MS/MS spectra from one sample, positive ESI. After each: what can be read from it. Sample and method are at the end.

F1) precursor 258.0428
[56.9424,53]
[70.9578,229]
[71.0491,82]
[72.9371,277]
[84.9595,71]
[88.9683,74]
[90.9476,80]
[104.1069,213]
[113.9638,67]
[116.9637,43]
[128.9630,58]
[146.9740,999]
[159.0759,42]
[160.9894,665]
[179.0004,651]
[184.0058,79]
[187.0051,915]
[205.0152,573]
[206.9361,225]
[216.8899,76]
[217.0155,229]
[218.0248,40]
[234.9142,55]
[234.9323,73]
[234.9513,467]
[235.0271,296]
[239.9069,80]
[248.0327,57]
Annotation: Reads as iron adduct ion (FeC9H16NO4+). Elutes at 1.8 min.

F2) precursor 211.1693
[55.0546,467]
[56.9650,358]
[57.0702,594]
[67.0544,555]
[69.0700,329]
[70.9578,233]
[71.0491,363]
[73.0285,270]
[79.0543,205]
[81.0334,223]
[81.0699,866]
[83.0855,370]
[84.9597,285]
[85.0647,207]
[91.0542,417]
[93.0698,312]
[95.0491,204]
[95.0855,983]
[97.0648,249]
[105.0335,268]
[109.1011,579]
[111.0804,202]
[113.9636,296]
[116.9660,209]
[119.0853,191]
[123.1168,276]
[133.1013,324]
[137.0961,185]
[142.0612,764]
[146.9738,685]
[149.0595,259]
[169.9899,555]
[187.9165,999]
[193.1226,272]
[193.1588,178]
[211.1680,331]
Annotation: Composition C13H23O2+; not identified further. Elutes at 0.9 min.
Fragment ions: 211.1680 precursor; 193.1588 C13H21O+ (H2O lost); 137.0961 C9H13O+ (C4H10O lost); 133.1013 C10H13+ (C3H10O2 lost); 123.1168 C9H15+ (C4H8O2 lost); 111.0804 C7H11O+; 109.1011 C8H13+; 97.0648 C6H9O+; 95.0855 C7H11+; 95.0491 C6H7O+; 93.0698 C7H9+; 91.0542 C7H7+; 85.0647 C5H9O+; 83.0855 C6H11+; 81.0699 C6H9+; 81.0334 C5H5O+; 79.0543 C6H7+; 73.0285 C3H5O2+; 71.0491 C4H7O+; 69.0700 C5H9+; 67.0544 C5H7+; 57.0702 C4H9+; 55.0546 C4H7+

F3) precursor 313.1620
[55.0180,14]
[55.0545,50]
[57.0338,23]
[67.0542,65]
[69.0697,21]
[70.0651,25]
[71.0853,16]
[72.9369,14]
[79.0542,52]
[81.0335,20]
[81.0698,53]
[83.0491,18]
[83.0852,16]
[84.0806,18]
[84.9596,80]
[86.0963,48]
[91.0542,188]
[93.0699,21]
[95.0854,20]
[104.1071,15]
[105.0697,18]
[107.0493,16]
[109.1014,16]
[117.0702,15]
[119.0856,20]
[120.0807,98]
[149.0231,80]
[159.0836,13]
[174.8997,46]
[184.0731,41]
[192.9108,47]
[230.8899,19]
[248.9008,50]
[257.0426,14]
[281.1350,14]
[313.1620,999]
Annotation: Small ions: 120.0807 C8H10N+, 119.0856 C9H11+, 117.0702 C9H9+, 109.1014 C8H13+, 107.0493 C7H7O+, 105.0697 C8H9+, 104.1071 C5H14NO+, 95.0854 C7H11+, 93.0699 C7H9+, 91.0542 C7H7+, 86.0963 C5H12N+, 84.0806 C5H10N+, 83.0852 C6H11+, 83.0491 C5H7O+, 81.0698 C6H9+, 81.0335 C5H5O+, 79.0542 C6H7+, 71.0853 C5H11+, 70.0651 C4H8N+, 69.0697 C5H9+, 67.0542 C5H7+, 57.0338 C3H5O+, 55.0545 C4H7+, 55.0180 C3H3O+. No confident formula. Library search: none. Elutes at 2.4 min.

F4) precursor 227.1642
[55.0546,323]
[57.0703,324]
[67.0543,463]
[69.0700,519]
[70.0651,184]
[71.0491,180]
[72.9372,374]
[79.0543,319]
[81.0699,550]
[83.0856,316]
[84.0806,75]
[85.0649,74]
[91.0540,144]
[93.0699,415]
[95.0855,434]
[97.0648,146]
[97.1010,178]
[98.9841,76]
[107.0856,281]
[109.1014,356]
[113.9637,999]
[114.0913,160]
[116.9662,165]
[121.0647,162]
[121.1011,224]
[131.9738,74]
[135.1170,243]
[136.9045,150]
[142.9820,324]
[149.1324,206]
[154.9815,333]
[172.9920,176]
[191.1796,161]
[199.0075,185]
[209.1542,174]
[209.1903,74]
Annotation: Precursor loses H2O to 209.1542. Small ions: 149.1324 C11H17+, 135.1170 C10H15+, 121.1011 C9H13+, 109.1014 C8H13+, 107.0856 C8H11+, 97.1010 C7H13+, 97.0648 C6H9O+, 95.0855 C7H11+, 93.0699 C7H9+, 85.0649 C5H9O+, 83.0856 C6H11+, 81.0699 C6H9+, 79.0543 C6H7+, 71.0491 C4H7O+, 69.0700 C5H9+, 67.0543 C5H7+, 57.0703 C4H9+, 55.0546 C4H7+. No confident formula. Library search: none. Elutes at 0.7 min.

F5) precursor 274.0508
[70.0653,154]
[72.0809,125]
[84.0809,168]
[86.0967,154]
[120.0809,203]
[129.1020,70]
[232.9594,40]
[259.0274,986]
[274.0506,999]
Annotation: Ranked ion formulas (unconfirmed): C11H14Cl2N3O+, score 0.51; C12H13NNaO3S+, score 0.12. If right, neutral C11H13Cl2N3O, [M+H]+. If C11H14Cl2N3O+: main product ions: 129.1020 C6H13N2O+, 120.0809 C8H10N+, 86.0967 C5H12N+, 84.0809 C5H10N+, 72.0809 C4H10N+, 70.0653 C4H8N+. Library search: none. Elutes at 0.6 min.

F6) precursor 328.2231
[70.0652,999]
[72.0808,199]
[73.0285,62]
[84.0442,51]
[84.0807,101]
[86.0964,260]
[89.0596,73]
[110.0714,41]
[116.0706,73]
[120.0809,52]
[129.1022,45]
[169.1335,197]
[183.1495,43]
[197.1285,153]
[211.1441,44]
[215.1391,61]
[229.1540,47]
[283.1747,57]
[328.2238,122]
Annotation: [M+H]+ of C16H29N3O4; a weak lead is CCC(C)C(NC(=O)C1CCCN1C(=O)C(N)C(C)C)C(=O)O or something close to it. Elutes at 2.2 min.
Fragment ions: 328.2238 precursor; 229.1540 C11H21N2O3+ (C5H9NO lost); 215.1391 C10H19N2O3+; 211.1441 C11H19N2O2+; 197.1285 C10H17N2O2+; 183.1495 C10H19N2O+; 169.1335 C9H17N2O+; 129.1022 C6H13N2O+; 120.0809 C8H10N+; 116.0706 C5H10NO2+; 110.0714 C5H8N3+; 86.0964 C5H12N+; 84.0807 C5H10N+; 84.0442 C4H6NO+; 73.0285 C3H5O2+; 72.0808 C4H10N+; 70.0652 C4H8N+
Candidates for C16H29N3O4 [M+H]+, with the chance of each: Ile-Pro-Val, CCC(C)C(N)C(=O)N1CCCC1C(=O)NC(C(=O)O)C(C)C: 0.28; Leu-Pro-Val, CC(C)CC(N)C(=O)N1CCCC1C(=O)NC(C(=O)O)C(C)C: 0.10; CCC(C)C(NC(=O)C1CCCN1C(=O)C(N)C(C)C)C(=O)O: 0.03; other: 0.59

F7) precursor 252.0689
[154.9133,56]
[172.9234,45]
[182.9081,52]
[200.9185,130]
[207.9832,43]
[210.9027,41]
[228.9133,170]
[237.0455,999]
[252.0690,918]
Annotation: [M+H]+ of C12H13NO3S; a weak lead is Dansyl acid, CN(C)c1cccc2c(S(=O)(=O)O)cccc12 or something close to it. Elutes at 1.8 min.
Fragment ions: 252.0690 precursor; 237.0455 C11H11NO3S+•
Candidates for C12H13NO3S [M+H]+, with the chance of each: Dansyl acid, CN(C)c1cccc2c(S(=O)(=O)O)cccc12: 0.32; 5-(dimethylamino)-2-naphthalenesulfonic acid, CN(C)c1cccc2cc(S(=O)(=O)O)ccc12: 0.12; 6-(dimethylamino)naphthalene-2-sulfonic acid, CN(C)c1ccc2cc(S(=O)(=O)O)ccc2c1: 0.03; other: 0.53

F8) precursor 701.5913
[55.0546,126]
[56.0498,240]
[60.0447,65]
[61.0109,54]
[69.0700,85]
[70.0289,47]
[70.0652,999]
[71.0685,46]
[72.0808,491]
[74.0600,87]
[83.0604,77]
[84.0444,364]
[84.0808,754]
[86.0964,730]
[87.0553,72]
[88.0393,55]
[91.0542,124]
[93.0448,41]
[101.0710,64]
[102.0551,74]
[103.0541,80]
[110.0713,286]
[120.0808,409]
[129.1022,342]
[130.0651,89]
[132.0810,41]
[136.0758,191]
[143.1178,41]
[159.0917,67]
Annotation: Small ions: 159.0917 C10H11N2+, 136.0758 C8H10NO+, 130.0651 C9H8N+, 129.1022 C6H13N2O+, 120.0808 C8H10N+, 110.0713 C5H8N3+, 103.0541 C8H7+, 102.0551 C4H8NO2+, 101.0710 C4H9N2O+, 91.0542 C7H7+, 88.0393 C3H6NO2+, 87.0553 C3H7N2O+, 86.0964 C5H12N+, 84.0808 C5H10N+, 84.0444 C4H6NO+, 83.0604 C4H7N2+, 74.0600 C3H8NO+, 72.0808 C4H10N+, 70.0652 C4H8N+, 69.0700 C5H9+, 60.0447 C2H6NO+, 56.0498 C3H6N+, 55.0546 C4H7+. No confident formula. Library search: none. Elutes at 2.5 min.

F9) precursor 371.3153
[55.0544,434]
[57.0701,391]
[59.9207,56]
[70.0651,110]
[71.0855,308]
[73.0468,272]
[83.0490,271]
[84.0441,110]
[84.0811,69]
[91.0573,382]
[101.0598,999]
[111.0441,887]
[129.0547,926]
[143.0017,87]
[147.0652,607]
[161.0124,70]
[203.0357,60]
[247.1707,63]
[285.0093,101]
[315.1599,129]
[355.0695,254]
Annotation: Small ions: 147.0652 C6H11O4+, 129.0547 C6H9O3+, 111.0441 C6H7O2+, 101.0598 C5H9O2+, 84.0811 C5H10N+, 84.0441 C4H6NO+, 83.0490 C5H7O+, 71.0855 C5H11+, 70.0651 C4H8N+, 57.0701 C4H9+, 55.0544 C4H7+. No confident formula. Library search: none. Elutes at 1.1 min.

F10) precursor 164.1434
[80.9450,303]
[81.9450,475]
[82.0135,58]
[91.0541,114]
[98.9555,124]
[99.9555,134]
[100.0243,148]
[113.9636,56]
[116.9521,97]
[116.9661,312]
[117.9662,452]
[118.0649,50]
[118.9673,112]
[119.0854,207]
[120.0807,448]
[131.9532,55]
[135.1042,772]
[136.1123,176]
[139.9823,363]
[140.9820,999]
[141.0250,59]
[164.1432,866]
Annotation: Likely formula C11H17N ([M+H]+, ion C11H18N+). Some main peaks are unassigned, so the spectrum may be mixed. Elutes at 2.0 min.

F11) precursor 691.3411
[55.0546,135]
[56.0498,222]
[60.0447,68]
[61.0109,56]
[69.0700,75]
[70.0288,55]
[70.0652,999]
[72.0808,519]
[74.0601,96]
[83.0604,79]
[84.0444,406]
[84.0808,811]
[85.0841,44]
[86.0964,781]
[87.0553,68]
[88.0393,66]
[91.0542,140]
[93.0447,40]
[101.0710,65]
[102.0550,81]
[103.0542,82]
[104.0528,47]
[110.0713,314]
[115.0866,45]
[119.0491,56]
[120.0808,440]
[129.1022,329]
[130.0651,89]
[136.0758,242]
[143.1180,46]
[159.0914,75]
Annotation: Small ions: 159.0914 C10H11N2+, 136.0758 C8H10NO+, 130.0651 C9H8N+, 129.1022 C6H13N2O+, 120.0808 C8H10N+, 110.0713 C5H8N3+, 103.0542 C8H7+, 102.0550 C4H8NO2+, 101.0710 C4H9N2O+, 91.0542 C7H7+, 88.0393 C3H6NO2+, 87.0553 C3H7N2O+, 86.0964 C5H12N+, 84.0808 C5H10N+, 84.0444 C4H6NO+, 83.0604 C4H7N2+, 74.0601 C3H8NO+, 72.0808 C4H10N+, 70.0652 C4H8N+, 70.0288 C3H4NO+, 69.0700 C5H9+, 60.0447 C2H6NO+, 56.0498 C3H6N+, 55.0546 C4H7+. No confident formula. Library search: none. Elutes at 2.5 min.

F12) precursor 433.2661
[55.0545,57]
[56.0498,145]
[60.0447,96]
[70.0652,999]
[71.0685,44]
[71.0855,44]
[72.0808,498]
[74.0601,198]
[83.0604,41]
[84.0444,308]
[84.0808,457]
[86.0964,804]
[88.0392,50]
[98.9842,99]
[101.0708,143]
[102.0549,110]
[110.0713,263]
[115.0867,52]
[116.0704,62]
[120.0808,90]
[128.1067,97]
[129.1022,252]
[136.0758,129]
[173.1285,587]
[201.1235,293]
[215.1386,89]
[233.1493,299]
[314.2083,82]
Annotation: Best ion formula, uncertain: C19H37N4O7+. This scan alone may not settle the call. Elutes at 2.1 min.
Fragment ions: 314.2083 C15H28N3O4+; 233.1493 C10H21N2O4+; 215.1386 C10H19N2O3+; 201.1235 C9H17N2O3+; 173.1285 C8H17N2O2+; 136.0758 C8H10NO+; 129.1022 C6H13N2O+; 128.1067 C7H14NO+; 120.0808 C8H10N+; 116.0704 C5H10NO2+; 115.0867 C5H11N2O+; 110.0713 C5H8N3+; 102.0549 C4H8NO2+; 101.0708 C4H9N2O+; 88.0392 C3H6NO2+; 86.0964 C5H12N+; 84.0808 C5H10N+; 84.0444 C4H6NO+; 83.0604 C4H7N2+; 74.0601 C3H8NO+; 72.0808 C4H10N+; 71.0855 C5H11+; 70.0652 C4H8N+; 60.0447 C2H6NO+; 56.0498 C3H6N+; 55.0545 C4H7+

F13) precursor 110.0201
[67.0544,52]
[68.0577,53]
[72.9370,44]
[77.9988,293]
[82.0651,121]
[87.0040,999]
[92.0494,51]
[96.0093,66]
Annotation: No confident formula. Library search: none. Elutes at 0.4 min.

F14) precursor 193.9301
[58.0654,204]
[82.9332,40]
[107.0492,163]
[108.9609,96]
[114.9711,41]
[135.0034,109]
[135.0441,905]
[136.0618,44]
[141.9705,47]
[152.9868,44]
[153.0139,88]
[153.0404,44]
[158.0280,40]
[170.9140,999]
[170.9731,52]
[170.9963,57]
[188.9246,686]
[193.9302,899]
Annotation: No confident formula. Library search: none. Elutes at 0.4 min.

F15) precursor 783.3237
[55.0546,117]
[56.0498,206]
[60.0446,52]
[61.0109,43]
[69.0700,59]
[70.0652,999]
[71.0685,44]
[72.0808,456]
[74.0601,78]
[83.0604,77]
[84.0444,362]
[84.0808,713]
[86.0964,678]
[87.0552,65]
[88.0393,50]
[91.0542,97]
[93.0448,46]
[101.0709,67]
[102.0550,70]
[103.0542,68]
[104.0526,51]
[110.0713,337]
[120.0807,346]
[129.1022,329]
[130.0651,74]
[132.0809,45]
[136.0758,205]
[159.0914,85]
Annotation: Small ions: 159.0914 C10H11N2+, 136.0758 C8H10NO+, 130.0651 C9H8N+, 129.1022 C6H13N2O+, 120.0807 C8H10N+, 110.0713 C5H8N3+, 103.0542 C8H7+, 102.0550 C4H8NO2+, 101.0709 C4H9N2O+, 91.0542 C7H7+, 88.0393 C3H6NO2+, 87.0552 C3H7N2O+, 86.0964 C5H12N+, 84.0808 C5H10N+, 84.0444 C4H6NO+, 83.0604 C4H7N2+, 74.0601 C3H8NO+, 72.0808 C4H10N+, 70.0652 C4H8N+, 69.0700 C5H9+, 60.0446 C2H6NO+, 56.0498 C3H6N+, 55.0546 C4H7+. No confident formula. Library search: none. Elutes at 2.5 min.

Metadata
MS platform: Q Exactive
Preparation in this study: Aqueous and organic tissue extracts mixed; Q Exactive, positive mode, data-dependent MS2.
Run type: pooled QC
Method: Q Exactive, positive mode, ddMS2
Dataset: Mice GIMap Oesophagus Positive
Accession: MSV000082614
